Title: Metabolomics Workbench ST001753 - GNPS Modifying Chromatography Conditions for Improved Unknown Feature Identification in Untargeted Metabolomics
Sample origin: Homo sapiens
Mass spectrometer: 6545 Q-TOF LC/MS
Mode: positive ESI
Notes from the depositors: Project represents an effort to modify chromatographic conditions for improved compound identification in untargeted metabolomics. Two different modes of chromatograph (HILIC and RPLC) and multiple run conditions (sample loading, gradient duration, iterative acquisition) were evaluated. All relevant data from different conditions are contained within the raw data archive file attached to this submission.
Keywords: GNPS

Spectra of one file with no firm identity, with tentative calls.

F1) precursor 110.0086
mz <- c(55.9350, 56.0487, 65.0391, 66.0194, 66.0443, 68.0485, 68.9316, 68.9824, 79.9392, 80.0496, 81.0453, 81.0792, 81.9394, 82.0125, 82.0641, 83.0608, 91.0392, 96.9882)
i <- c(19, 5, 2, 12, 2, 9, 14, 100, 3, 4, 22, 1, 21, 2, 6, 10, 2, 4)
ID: Likely inorganic or metal-containing ion.

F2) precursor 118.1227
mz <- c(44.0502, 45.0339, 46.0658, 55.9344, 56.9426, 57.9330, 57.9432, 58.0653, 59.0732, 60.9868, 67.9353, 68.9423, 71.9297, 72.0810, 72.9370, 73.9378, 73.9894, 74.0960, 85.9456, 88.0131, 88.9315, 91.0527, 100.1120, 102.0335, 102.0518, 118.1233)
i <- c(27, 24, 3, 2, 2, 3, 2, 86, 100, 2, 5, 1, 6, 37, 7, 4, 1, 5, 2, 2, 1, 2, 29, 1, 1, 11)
annotation <- c("C2H6N+", "C2H5O+", NA, NA, NA, NA, NA, "C3H8N+", NA, NA, NA, NA, NA, "C4H10N+", NA, NA, NA, "C4H12N+", NA, NA, NA, NA, "C6H14N+", NA, NA, "C6H16NO+ (precursor)")
ID: [M+H]+ of C6H15NO, probably N,N-Diethylethanolamine, CCN(CC)CCO.
Possible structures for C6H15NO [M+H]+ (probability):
- N,N-Diethylethanolamine, CCN(CC)CCO: 0.79
- other: 0.21

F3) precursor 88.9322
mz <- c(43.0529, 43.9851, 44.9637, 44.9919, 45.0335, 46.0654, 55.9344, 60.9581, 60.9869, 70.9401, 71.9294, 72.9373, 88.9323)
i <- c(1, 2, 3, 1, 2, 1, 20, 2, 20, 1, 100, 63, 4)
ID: Likely inorganic or metal-containing ion.

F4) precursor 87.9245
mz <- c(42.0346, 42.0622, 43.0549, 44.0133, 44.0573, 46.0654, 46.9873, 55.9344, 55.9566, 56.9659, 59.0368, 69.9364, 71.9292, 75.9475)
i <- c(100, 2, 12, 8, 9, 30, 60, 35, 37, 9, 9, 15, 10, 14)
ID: Likely inorganic or metal-containing ion.

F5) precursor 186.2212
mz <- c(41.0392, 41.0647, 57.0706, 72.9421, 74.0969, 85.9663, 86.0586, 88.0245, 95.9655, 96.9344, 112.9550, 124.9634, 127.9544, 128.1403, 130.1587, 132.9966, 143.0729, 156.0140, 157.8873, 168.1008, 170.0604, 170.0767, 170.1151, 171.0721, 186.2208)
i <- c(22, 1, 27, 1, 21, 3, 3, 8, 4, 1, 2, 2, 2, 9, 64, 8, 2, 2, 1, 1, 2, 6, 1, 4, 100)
annotation <- c("C3H5+", NA, "C4H9+", NA, "C4H12N+", NA, NA, NA, NA, NA, NA, NA, NA, NA, "C8H20N+", NA, NA, NA, NA, NA, NA, NA, NA, NA, "C12H28N+ (precursor)")
ID: Tentative composition C12H28N+. This spectrum alone may not be enough to confirm it.

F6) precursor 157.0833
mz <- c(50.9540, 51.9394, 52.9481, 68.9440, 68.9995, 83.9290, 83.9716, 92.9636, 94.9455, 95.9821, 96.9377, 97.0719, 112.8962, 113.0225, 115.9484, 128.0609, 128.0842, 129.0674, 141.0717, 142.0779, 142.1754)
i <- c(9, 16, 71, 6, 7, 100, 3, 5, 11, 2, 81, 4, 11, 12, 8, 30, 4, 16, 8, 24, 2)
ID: Likely inorganic or metal-containing ion.

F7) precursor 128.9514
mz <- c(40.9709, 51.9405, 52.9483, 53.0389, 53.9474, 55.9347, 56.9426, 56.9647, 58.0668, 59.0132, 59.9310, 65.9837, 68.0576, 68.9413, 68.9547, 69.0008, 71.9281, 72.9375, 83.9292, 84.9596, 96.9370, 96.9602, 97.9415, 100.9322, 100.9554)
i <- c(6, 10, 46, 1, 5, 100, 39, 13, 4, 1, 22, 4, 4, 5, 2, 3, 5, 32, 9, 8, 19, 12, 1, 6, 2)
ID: Likely inorganic or metal-containing ion.

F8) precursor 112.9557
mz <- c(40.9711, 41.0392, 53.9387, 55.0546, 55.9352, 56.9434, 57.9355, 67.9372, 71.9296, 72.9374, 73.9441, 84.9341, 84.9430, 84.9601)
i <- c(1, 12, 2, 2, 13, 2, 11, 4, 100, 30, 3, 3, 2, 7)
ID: Likely inorganic or metal-containing ion.

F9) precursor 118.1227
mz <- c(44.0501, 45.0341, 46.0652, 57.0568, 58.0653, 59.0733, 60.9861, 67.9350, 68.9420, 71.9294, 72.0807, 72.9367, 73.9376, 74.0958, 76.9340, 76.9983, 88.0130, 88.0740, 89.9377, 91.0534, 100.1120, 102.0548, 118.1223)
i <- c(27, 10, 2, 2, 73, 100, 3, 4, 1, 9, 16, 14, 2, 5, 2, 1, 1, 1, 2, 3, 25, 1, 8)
annotation <- c("C2H6N+", "C2H5O+", NA, NA, "C3H8N+", NA, NA, NA, NA, NA, "C4H10N+", NA, NA, "C4H12N+", NA, NA, NA, NA, NA, NA, "C6H14N+", NA, "C6H16NO+ (precursor)")
ID: [M+H]+ of C6H15NO, probably N,N-Diethylethanolamine, CCN(CC)CCO. Likely class: Organonitrogen compounds.
Possible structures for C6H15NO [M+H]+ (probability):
- N,N-Diethylethanolamine, CCN(CC)CCO: 0.79
- other: 0.21

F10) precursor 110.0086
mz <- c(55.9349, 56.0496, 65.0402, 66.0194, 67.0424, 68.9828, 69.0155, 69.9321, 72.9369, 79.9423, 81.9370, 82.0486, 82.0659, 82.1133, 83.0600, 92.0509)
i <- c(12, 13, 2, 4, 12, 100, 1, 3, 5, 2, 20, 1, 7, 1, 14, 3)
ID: Likely inorganic or metal-containing ion.

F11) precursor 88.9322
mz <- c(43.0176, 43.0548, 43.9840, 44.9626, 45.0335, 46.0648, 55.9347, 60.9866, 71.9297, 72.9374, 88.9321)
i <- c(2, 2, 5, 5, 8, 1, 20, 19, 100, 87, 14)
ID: Likely inorganic or metal-containing ion.

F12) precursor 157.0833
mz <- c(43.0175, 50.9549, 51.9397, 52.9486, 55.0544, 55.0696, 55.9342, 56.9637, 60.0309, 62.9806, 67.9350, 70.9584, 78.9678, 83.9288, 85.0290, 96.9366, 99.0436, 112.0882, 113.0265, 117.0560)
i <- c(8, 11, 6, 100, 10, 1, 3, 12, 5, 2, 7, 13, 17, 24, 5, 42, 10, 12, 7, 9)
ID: Fragments with one fitting formula: 99.0436 C5H7O2+. No confident formula. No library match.

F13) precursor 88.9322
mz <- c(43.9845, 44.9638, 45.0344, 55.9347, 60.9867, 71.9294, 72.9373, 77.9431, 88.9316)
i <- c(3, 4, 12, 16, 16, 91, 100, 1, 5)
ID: Likely inorganic or metal-containing ion.

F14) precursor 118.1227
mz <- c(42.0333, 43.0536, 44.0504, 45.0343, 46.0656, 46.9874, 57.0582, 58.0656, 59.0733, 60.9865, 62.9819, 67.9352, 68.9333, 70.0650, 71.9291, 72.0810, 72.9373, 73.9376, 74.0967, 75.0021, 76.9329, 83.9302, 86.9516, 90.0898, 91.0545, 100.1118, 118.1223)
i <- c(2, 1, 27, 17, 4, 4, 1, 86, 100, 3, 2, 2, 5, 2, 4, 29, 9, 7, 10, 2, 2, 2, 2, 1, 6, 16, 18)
annotation <- c(NA, NA, "C2H6N+", "C2H5O+", "C2H8N+", NA, NA, "C3H8N+", NA, NA, NA, NA, NA, NA, NA, "C4H10N+", NA, NA, "C4H12N+", NA, NA, NA, NA, NA, NA, "C6H14N+", "C6H16NO+ (precursor)")
ID: [M+H]+ of C6H15NO, probably N,N-Diethylethanolamine, CCN(CC)CCO. Likely class: Organonitrogen compounds.
Possible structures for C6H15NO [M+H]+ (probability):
- N,N-Diethylethanolamine, CCN(CC)CCO: 0.79
- other: 0.21

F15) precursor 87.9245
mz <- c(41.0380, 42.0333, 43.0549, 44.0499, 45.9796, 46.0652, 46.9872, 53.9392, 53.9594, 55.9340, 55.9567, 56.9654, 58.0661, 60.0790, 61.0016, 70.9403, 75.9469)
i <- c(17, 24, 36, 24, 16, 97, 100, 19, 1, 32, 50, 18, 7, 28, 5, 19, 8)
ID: No confident formula. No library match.
